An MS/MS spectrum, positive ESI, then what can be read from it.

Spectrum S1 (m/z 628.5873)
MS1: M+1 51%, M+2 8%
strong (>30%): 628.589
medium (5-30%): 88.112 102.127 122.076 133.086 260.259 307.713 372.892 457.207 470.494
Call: Best ion formula, uncertain: C38H78NO5+. Estimated probability 0.59. It comes off at 506 s. CE 21.
Assigned peaks: 628.589: C38H78NO5+ precursor | 470.494: C30H64NO2+ | 260.259: C15H34NO2+ | 102.127: C6H16N+ | 88.112: C5H14N+

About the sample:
Species: Homo sapiens; human cytomegalovirus
Acquired on: Thermo Orbitrap Exploris 240
Sample: dose: 100 ug/mL; strain: primary human foreskin fibroblasts (HFF); method: positive mode, reversed phase C18; time: 72 hours post infection; treatment: HCMV infection with phosphonoacetic acid; material: cultured primary fibroblast cells
Title: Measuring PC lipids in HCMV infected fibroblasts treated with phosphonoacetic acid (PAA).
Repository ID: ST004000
